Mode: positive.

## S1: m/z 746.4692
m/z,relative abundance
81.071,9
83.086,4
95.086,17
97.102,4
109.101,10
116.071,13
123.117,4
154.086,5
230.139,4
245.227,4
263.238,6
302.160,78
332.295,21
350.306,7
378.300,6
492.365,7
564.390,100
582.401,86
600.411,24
Candidate ion formulas, none certain: C38H68NO13+, score 0.59. Assuming C38H68NO13+: main product ions: 582.401 C32H56NO8+, 564.390 C32H54NO7+, 350.306 C22H40NO2+, 332.295 C22H38NO+, 302.160 C14H24NO6+, 263.238 C18H31O+, 230.139 C11H20NO4+, 154.086 C8H12NO2+, 123.117 C9H15+, 109.101 C8H13+, 95.086 C7H11+, 81.071 C6H9+. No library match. Observed at 6.4 min.

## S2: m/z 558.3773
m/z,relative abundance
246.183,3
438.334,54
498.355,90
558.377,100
Best ion formula, uncertain: C31H53NNaO6+. Observed at 8.5 min.

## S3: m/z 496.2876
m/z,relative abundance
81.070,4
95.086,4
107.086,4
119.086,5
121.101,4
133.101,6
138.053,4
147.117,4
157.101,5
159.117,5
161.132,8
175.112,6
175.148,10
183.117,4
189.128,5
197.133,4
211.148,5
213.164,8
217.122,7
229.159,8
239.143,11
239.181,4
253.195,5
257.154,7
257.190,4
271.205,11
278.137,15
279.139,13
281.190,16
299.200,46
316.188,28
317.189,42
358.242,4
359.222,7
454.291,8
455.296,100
No confident formula. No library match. Observed at 7.4 min.

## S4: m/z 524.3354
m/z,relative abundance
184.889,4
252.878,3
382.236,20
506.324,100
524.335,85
Candidate ion formulas, none certain: C25H51NO8P+, score 0.81; C30H47NNaO5+, score 0.09. If right, neutral C25H50NO8P, [M+H]+. Assuming C25H51NO8P+: assigned ions: 506.324 C25H49NO7P+, 382.236 C17H37NO6P+. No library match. Observed at 6.8 min.

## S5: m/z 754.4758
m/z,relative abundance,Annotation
100.113,100,C6H14N+
206.154,4,C13H20NO+
218.118,18,C13H16NO2+
228.102,11,C14H14NO2+
246.113,11,C14H16NO3+
276.159,11,C14H20N4O2+•
345.218,16,C20H29N2O3+
359.196,15,
373.214,4,
486.297,4,C27H40N3O5+
504.306,14,C22H42N5O8+
709.456,5,C40H61N4O7+ loss of CH3NO
737.453,19,C41H61N4O8+ loss of NH3
[M+NH4]+ of C41H60N4O8; a weak lead is hantupeptin A, C#CCCCC1OC(=O)C(C(C)C)N(C)C(=O)C2CCCN2C(=O)C(Cc2ccccc2)OC(=O)C(C(C)CC)N(C)C(=O)C(C(C)C)NC(=O)C1C or something close to it. (p = 0.52). Observed at 7.0 min.
Ranked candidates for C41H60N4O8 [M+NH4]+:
  hantupeptin A, C#CCCCC1OC(=O)C(C(C)C)N(C)C(=O)C2CCCN2C(=O)C(Cc2ccccc2)OC(=O)C(C(C)CC)N(C)C(=O)C(C(C)C)NC(=O)C1C 13%
  C#CCCCC1OC(=O)C(C(C)CC)NC(=O)C2CCCN2C(=O)C(Cc2ccccc2)OC(=O)C(C(C)CC)N(C)C(=O)C(C(C)C)NC(=O)C1C (in silico) 3%
  other 84%

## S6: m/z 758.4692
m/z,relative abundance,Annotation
81.071,15,C6H9+
83.086,16,C6H11+
93.070,5,C7H9+
95.086,31,C7H11+
107.086,12,C8H11+
109.102,28,C8H13+
116.071,4,
119.086,4,C9H11+
121.102,12,C9H13+
123.118,5,C9H15+
133.101,5,C10H13+
135.117,6,C10H15+
137.096,4,
138.092,4,
149.133,5,C11H17+
155.107,11,C9H15O2+
159.116,4,
163.112,4,
163.148,4,C12H19+
165.164,11,C12H21+
177.129,4,
183.175,29,C12H23O+
219.212,13,C16H27+
237.221,5,
247.241,16,
257.227,4,
275.237,18,C19H31O+
293.247,18,
302.160,60,
362.306,16,C23H40NO2+
390.299,4,
412.233,22,
466.281,4,
576.393,19,C33H54NO7+
594.400,100,
740.464,5,
Best ion formula, uncertain: C39H68NO13+. (p = 0.80). Observed at 6.8 min.

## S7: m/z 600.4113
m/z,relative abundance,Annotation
81.071,13,C6H9+
83.086,5,C6H11+
95.086,22,C7H11+
97.102,5,C7H13+
109.102,15,C8H13+
116.071,16,C5H10NO2+
123.117,6,C9H15+
126.091,4,
154.086,5,C8H12NO2+
230.139,5,C11H20NO4+
245.226,5,
263.237,7,C18H31O+
302.160,90,
332.295,23,
350.305,7,
360.291,4,
378.301,6,C23H40NO3+
396.311,3,
492.368,8,
510.379,3,
564.390,100,C32H54NO7+ loss of 2 H2O
582.400,48,C32H56NO8+ loss of H2O
600.411,3,precursor
Best ion formula, uncertain: C32H58NO9+. (p = 0.79). Observed at 7.2 min.

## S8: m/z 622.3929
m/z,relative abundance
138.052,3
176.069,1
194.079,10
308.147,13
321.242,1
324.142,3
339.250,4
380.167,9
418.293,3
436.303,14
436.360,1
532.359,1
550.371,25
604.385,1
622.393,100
Best ion formula, uncertain: C32H57NNaO9+. Another ion of the same compound would help confirm this. Observed at 7.2 min.

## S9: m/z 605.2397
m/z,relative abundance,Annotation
86.088,3,
95.987,3,
107.075,3,
107.082,3,C3H11N2O2+
128.954,4,
338.921,3,
474.239,4,
484.222,4,
485.192,3,
486.206,8,
499.216,5,
500.223,32,C34H30NO3+
501.230,35,
529.224,60,C33H29N4O3+ loss of C2H4O3
531.200,9,
545.222,4,
545.713,3,
587.229,4,
605.240,100,precursor
[M+H]+ of C35H32N4O6; best candidate, uncertain: C=Cc1c(C)c2cc3nc(c4c5[nH]c(cc6nc(cc1[nH]2)C(C)=C6CC)c(C)c5C(=O)C4(O)C(=O)OC)C(C=CC(=O)O)=C3C. Class: Tetrapyrroles and derivatives. (p = 0.53). Observed at 8.7 min.
Ranked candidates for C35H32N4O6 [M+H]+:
  C=Cc1c(C)c2cc3nc(c4c5[nH]c(cc6nc(cc1[nH]2)C(C)=C6CC)c(C)c5C(=O)C4(O)C(=O)OC)C(C=CC(=O)O)=C3C 53%
  other 47%

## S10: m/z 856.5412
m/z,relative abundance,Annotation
89.014,5,
123.964,5,
301.818,5,
345.215,20,
364.175,17,
447.259,11,
473.264,13,
474.284,10,
562.306,12,C22H45N5NaO10+
643.472,5,
661.378,100,C32H54N4NaO9+
667.357,6,
725.459,5,
746.428,70,
771.491,40,
856.545,52,precursor
[M+Na]+ of C44H75N5O10; a weak lead is Aurilide B, CCC=C(C)C1OC(=O)C(C)N(C)C(=O)C(C(C)C)NC(=O)CN(C)C(=O)C(C(C)CC)N(C)C(=O)C(C(C)C)NC(=O)C(C(C)CC)OC(=O)C(C)=CCC(O)C1C or something close to it. Class: Peptidomimetics. Another ion of the same compound would help confirm this. (p = 0.69). Observed at 7.5 min.

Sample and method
Species: Stachytarpheta cayennensis
Acquired on: Q Exactive
Preparation in this study: C18 reverse phase LC-MS, Q Exactive, positive electrospray.
Material: plant
Latitude and longitude as deposited: 21.64 N, 158.07 W
Method: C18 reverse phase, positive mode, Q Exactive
Extract: methanol-water (4:1)
Dataset: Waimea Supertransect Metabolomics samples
